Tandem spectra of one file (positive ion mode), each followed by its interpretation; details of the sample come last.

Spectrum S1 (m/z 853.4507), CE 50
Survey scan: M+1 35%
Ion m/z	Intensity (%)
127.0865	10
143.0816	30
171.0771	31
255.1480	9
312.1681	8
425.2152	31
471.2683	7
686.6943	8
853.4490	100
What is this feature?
Small ions: 143.0816 C6H11N2O2+, 127.0865 C6H11N2O+. Formula: undetermined. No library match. It comes off at 11.5 min.

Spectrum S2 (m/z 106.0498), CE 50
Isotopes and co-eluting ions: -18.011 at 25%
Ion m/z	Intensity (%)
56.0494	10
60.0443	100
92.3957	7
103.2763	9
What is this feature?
C3H8NO3+; most likely C3H7NO3 as [M+H]+. No structure assigned. Confidence 0.99. It comes off at 11.6 min.
Annotated peaks: m/z 60.0443 C2H6NO+ (loss of CH2O2)
Possible structures for C3H7NO3 [M+H]+ (probability): SERINE, NC(CO)C(=O)O (0.12); [(1S)-1-carboxyethyl]-oxidoazanium, CC([NH2+][O-])C(=O)O (0.08); something else (0.80)

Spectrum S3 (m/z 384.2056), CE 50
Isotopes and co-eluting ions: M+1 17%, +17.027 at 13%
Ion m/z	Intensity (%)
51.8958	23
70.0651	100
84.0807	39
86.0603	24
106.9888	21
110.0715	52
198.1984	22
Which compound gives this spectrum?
Small ions: 110.0715 C5H8N3+, 86.0603 C4H8NO+, 84.0807 C5H10N+, 70.0651 C4H8N+. Often a marker: 110.0715 (histidine immonium), 84.0807 (lysine or pipecolate immonium), 70.0651 (proline immonium); isomers are possible. Tentative formulas, best first: C17H30N5O3S+ (67% of fragment height). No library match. It comes off at 12.4 min.

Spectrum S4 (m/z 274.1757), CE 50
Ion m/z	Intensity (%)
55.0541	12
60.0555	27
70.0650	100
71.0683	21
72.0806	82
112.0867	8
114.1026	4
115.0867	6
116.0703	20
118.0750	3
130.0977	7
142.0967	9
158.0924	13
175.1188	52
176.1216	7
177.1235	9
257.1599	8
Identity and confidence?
C12H24N3O4+; most likely C12H23N3O4 as [M+H]+. No structure assigned. Confidence 0.81. The spectrum may be mixed. It comes off at 12.5 min.
Annotated peaks: m/z 55.0541 C4H7+; m/z 70.0650 C4H8N+; m/z 72.0806 C4H10N+; m/z 112.0867 C5H10N3+ (loss of C7H14O4); m/z 115.0867 C5H11N2O+ (loss of C7H13NO3); m/z 116.0703 C5H10NO2+ (loss of C7H14N2O2); m/z 130.0977 C5H12N3O+ (loss of C7H12O3); m/z 142.0967 C6H12N3O+ (loss of C6H12O3); m/z 158.0924 C6H12N3O2+ (loss of C6H12O2)

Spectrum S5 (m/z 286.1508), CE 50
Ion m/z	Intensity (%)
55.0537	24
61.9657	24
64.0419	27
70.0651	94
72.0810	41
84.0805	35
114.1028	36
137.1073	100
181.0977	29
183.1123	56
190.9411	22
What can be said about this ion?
Tentative composition C11H20N5O4+. Confidence 0.80. It comes off at 12.7 min.
Annotated peaks: m/z 55.0537 C4H7+; m/z 70.0651 C4H8N+; m/z 72.0810 C4H10N+; m/z 84.0805 C5H10N+; m/z 114.1028 C5H12N3+ (loss of C6H8N2O4); m/z 137.1073 C8H13N2+ (loss of C3H7N3O4); m/z 181.0977 C9H13N2O2+ (loss of C2H7N3O2); m/z 183.1123 C9H15N2O2+ (loss of C2H5N3O2)

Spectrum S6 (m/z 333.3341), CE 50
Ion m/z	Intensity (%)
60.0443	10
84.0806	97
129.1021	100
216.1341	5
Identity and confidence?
Ion formula C23H42N+; adduct and structure open. What was isolated is the M+1 isotope of that ion. It comes off at 13.1 min.

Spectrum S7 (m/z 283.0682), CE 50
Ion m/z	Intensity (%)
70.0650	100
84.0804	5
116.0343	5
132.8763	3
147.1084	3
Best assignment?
Tentative composition C10H16KN2O5+. Another ion of the same compound would help confirm this. Confidence 0.78. It comes off at 13.7 min.
Annotated peaks: m/z 70.0650 C4H8N+; m/z 84.0804 C5H10N+ (loss of C5H6KNO5); m/z 116.0343 C4H6NO3+ (loss of C6H10KNO2)

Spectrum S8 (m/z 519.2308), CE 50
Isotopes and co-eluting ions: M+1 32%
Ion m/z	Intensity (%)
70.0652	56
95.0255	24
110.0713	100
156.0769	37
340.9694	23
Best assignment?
C22H31N8O7+; most likely C22H30N8O7 as [M+H]+. No structure assigned. Likely class: Carboxylic acids and derivatives. This scan alone may not settle the call. Confidence 0.92. It comes off at 14.5 min.
Annotated peaks: m/z 70.0652 C4H8N+; m/z 110.0713 C5H8N3+; m/z 156.0769 C6H10N3O2+
Possible structures for C22H30N8O7 [M+H]+ (probability): NC(Cc1cnc[nH]1)C(=O)NC(CCC(=O)O)C(=O)N1CCCC1C(=O)NC(Cc1cnc[nH]1)C(=O)O (in silico) (0.07); NC(CCC(=O)O)C(=O)NC(Cc1cnc[nH]1)C(=O)N1CCCC1C(=O)NC(Cc1cnc[nH]1)C(=O)O (in silico) (0.04); NC(CCC(=O)NC(Cc1cnc[nH]1)C(=O)N1CCCC1C(=O)NC(Cc1cnc[nH]1)C(=O)O)C(=O)O (in silico) (0.03); something else (0.86)

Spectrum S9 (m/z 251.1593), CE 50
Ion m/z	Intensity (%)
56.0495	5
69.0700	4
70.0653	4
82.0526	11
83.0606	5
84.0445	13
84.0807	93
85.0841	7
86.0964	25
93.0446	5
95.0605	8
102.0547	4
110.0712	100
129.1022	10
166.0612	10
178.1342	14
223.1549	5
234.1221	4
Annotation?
Small ions: 129.1022 C6H13N2O+, 110.0712 C5H8N3+, 95.0605 C5H7N2+, 86.0964 C5H12N+, 84.0807 C5H10N+, 83.0606 C4H7N2+. Often a marker: 110.0712 (histidine immonium), 86.0964 (leucine or isoleucine immonium), 84.0807 (lysine or pipecolate immonium); isomers are possible. Formula: undetermined. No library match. The spectrum may be mixed. It comes off at 16.1 min.

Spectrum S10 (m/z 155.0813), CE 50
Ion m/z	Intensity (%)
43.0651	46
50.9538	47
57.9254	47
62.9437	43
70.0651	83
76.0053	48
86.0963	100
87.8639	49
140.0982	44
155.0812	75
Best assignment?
Tentative composition C7H11N2O2+. Some main peaks are unassigned, so the spectrum may be mixed. The spectrum may be mixed. It comes off at 19.8 min.

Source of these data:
Mass spectrometer: Thermo Orbitrap Exploris 240
Run type: pooled QC
Sample metadata: material: Bacterial cells
Project: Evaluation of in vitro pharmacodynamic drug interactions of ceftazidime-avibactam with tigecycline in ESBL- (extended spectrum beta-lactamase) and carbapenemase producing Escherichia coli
